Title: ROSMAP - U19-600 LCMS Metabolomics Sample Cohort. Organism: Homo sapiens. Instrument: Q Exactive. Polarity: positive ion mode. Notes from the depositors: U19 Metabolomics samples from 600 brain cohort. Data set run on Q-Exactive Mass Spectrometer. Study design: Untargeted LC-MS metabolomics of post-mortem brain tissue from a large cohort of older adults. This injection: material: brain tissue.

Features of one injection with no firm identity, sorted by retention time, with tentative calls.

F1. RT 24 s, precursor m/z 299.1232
70.0658   4 C4H8N+; 75.9962   3; 83.0608   25 C4H7N2+; 85.0289   7 C4H5O2+; 87.0445   21 C4H7O2+; 90.0177   6 C2H4NO3+; 136.0229   6; 137.0457   17; 141.0659   11 C6H9N2O2+; 169.0604   5 C7H9N2O3+; 169.0971   10 C8H13N2O2+; 195.0762   4 C9H11N2O3+; 202.1075   13 C9H16NO4+ (C4H3NO2 lost); 213.0864   21 C9H13N2O4+ (C4H6O2 lost); 214.0904   7; 222.9676   4; 253.9514   4; 291.2105   4; 299.1233   100 C13H19N2O6+ (precursor)
Interpretation: Best ion formula, uncertain: C13H19N2O6+. Another ion of the same compound would help confirm this. Confidence 0.82.

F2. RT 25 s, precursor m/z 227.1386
69.0704   2; 70.0657   2; 87.0445   8 C4H7O2+; 93.0702   2; 97.0763   3; 103.0544   3; 107.0493   2; 113.9635   2; 121.0648   9 C8H9O+; 123.0444   2; 131.0490   6 C9H7O+ (C2H12N2O2 lost); 137.0596   7 C8H9O2+ (C3H10N2O lost); 139.0323   2; 141.1021   25 C7H13N2O+ (C4H6O2 lost); 142.1054   2; 143.9740   2; 149.0595   16 C9H9O2+ (C2H10N2O lost); 155.0702   2; 157.9896   5; 159.0437   3; 163.9399   4; 167.0700   100 C9H11O3+ (C2H8N2 lost); 168.0733   10; 169.0969   3; 177.0544   28; 178.0575   5; 181.0862   2; 181.9503   1; 186.9571   2; 187.9165   7; 204.9684   3; 205.9269   2; 209.0807   6; 209.0906   2; 217.9745   2; 227.1386   72 C11H19N2O3+ (precursor)
Interpretation: Best ion formula, uncertain: C11H19N2O3+. Confidence 0.79.

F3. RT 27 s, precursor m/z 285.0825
50.9424   5; 70.0657   7 C4H8N+; 77.9304   6; 83.0497   6 C5H7O+; 85.0288   12 C4H5O2+; 87.0446   9 C4H7O2+; 104.1072   9; 112.0393   8 C5H6NO2+; 112.0758   14 C6H10NO+; 114.0664   32 C4H8N3O+; 116.0708   17 C5H10NO2+; 126.0551   10 C6H8NO2+; 130.0497   7 C5H8NO3+; 132.0806   7 C9H10N+; 132.9513   6; 136.0392   10 C7H6NO2+; 137.0457   7 C5H5N4O+; 143.1753   7; 153.0404   100 C5H5N4O2+; 153.0659   7 C7H9N2O2+; 157.0604   6 C6H9N2O3+; 164.9586   7; 172.0963   7; 184.0734   10; 184.0966   13 C7H12N4O2+•; 195.0763   11 C9H11N2O3+ (CH2N2O3 lost); 241.0819   9; 257.1487   9
Interpretation: C10H13N4O6+; most likely C10H12N4O6 as [M+H]+. No structure assigned. Confidence 0.76.

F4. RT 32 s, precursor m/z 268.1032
71.0502   5 C4H7O+; 74.0970   20; 76.0195   4; 81.0701   4; 91.8884   5; 120.0808   17 C8H10N+; 123.0442   5 C7H7O2+; 131.0491   5; 136.0616   100 C5H6N5+; 137.0456   32 C5H5N4O+; 137.0593   5; 137.0649   8; 139.9068   5; 144.0802   5; 153.0403   10 C5H5N4O2+; 160.0426   6; 162.0912   14 C8H10N4+•; 165.9828   6; 166.0860   15; 193.8674   5; 222.1119   27; 223.1147   7; 268.1041   6 C10H14N5O4+ (precursor)
Interpretation: Best ion formula, uncertain: C10H14N5O4+. Another ion of the same compound would help confirm this. Confidence 0.59.

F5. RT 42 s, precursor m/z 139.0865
54.9476   2; 55.0186   6 C3H3O+ (C4H8N2 lost); 56.9655   1; 70.9424   7; 72.9377   1; 74.0969   3; 80.0500   4; 81.0704   3; 85.0288   1; 88.9528   4; 93.0701   1; 94.0655   2; 95.0858   3; 96.0685   2; 97.0651   100 C6H9O+ (CH2N2 lost); 98.0967   1; 98.9846   5; 100.0248   1; 109.0762   21 C6H9N2+ (CH2O lost); 110.0794   2; 111.0554   1; 111.9685   21; 112.0757   1; 112.9671   1; 113.9638   3; 116.9662   8; 116.9719   5; 121.0761   92 C7H9N2+ (H2O lost); 122.0599   1; 122.0731   1; 122.0794   7; 122.0837   2; 123.0804   1; 129.9788   5; 139.0864   89 C7H11N2O+ (precursor)
Interpretation: C7H11N2O+; most likely C7H10N2O as [M+H]+. No structure assigned. Confidence 0.78.

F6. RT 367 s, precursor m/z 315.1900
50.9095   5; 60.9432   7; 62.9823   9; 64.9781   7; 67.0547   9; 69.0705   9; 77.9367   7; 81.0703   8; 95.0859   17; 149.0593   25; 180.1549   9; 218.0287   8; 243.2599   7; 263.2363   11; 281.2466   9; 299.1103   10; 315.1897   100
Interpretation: Low-mass fragments fit 95.0859 C7H11+, 81.0703 C6H9+, 67.0547 C5H7+. No formula scored well. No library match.

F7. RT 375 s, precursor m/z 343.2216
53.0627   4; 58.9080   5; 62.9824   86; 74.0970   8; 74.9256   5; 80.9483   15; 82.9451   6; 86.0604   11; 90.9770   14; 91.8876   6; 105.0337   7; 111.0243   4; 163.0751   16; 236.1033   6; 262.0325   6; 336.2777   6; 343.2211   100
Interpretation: Low-mass fragments fit 86.0604 C4H8NO+, 74.0970 C4H12N+. No formula scored well. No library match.

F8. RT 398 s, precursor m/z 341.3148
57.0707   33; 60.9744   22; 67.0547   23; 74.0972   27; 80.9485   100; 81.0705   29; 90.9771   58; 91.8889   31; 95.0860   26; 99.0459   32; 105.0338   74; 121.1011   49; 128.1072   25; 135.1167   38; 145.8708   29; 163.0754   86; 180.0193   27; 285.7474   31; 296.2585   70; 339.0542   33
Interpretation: Neutral losses: C2H7N to 296.2585. Low-mass fragments fit 135.1167 C10H15+, 128.1072 C7H14NO+, 121.1011 C9H13+, 95.0860 C7H11+, 67.0547 C5H7+. No formula scored well. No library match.
